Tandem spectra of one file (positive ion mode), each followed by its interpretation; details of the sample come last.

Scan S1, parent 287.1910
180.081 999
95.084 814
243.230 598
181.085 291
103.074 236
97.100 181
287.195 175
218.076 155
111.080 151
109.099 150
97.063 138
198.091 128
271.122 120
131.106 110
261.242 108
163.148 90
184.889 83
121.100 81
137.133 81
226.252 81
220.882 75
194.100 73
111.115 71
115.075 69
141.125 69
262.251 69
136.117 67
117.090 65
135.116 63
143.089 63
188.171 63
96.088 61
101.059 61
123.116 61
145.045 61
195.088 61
Reads as metal adduct ion. Confidence 0.52. Eluted at 765 s.

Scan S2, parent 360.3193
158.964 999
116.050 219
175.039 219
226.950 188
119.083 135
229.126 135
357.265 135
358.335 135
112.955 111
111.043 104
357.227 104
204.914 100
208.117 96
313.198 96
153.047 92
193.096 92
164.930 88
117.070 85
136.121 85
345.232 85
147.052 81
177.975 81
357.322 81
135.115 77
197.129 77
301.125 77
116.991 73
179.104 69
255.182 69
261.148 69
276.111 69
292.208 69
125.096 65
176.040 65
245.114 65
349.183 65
Composition C22H43NNaO+; not identified further. This ion alone may not settle the call. Much of the strong signal is not assigned to this ion. Eluted at 872 s.

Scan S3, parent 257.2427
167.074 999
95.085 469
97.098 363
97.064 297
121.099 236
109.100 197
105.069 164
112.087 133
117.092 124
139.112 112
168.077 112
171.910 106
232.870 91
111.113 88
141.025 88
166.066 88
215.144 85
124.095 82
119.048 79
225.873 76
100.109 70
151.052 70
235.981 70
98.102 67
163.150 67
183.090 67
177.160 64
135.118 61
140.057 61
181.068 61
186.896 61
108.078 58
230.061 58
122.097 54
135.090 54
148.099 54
Unassigned. Eluted at 804 s.

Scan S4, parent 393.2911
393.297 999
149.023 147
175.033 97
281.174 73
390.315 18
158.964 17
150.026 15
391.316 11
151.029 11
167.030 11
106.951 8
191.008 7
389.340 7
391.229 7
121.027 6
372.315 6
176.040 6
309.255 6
Tentative composition C22H42NaO4+. A better scan would help confirm this. Eluted at 889 s.

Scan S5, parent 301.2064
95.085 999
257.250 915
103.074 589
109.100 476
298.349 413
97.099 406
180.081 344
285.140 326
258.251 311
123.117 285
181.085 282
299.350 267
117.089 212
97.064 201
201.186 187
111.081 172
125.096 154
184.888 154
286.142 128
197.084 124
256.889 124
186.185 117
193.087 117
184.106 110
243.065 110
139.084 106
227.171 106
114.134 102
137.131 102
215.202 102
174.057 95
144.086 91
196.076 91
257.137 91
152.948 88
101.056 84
Small ions: 123.117 C9H15+, 97.099 C7H13+. Eluted at 806 s.

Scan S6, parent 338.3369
97.100 999 C7H13+
95.085 674 C7H11+
111.115 492 C8H15+
114.091 440 C6H12NO+
121.100 395 C9H13+
338.341 340 C22H44NO+ (precursor)
100.075 303 C5H10NO+
109.100 303 C8H13+
107.085 302 C8H11+
97.064 300 C6H9O+
149.132 297 C11H17+ (loss of C11H27NO)
111.080 283 C7H11O+
125.095 266 C8H13O+
123.116 237 C9H15+
128.107 227 C7H14NO+
135.116 218 C10H15+
139.112 209 C9H15O+ (loss of C13H29N)
321.315 202 C22H41O+ (loss of NH3)
303.305 167 C22H39+ (loss of H2O + NH3)
163.147 158 C12H19+ (loss of C10H25NO)
177.163 144 C13H21+ (loss of C9H23NO)
153.126 126 C10H17O+ (loss of C12H27N)
198.186 120 C12H24NO+ (loss of C10H20)
156.136 117 C9H18NO+ (loss of C13H26)
142.121 114 C8H16NO+ (loss of C14H28)
125.132 113 C9H17+
135.003 98
170.153 96 C10H20NO+ (loss of C12H24)
336.267 94
254.245 90 C16H32NO+ (loss of C6H12)
212.201 84 C13H26NO+ (loss of C9H18)
226.215 84 C14H28NO+ (loss of C8H16)
205.193 80
296.332 79 C20H42N+ (loss of C2H2O)
151.148 66 C11H19+ (loss of C11H25NO)
139.150 62
Tentatively the lipid FA 22:1 amide (C22H43NO, [M+H]+). Confidence 0.50. Eluted at 873 s.

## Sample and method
Source: Photorhabdus or Xenorhabdus
Mass spectrometer: impact
Preparation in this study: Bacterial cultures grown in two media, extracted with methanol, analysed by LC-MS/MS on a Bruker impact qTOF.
Method: Bruker impact qTOF LC-MS/MS
Material: bacterial culture extract
Extract: methanol
Title: PhotoXeno Thai screen
Accession: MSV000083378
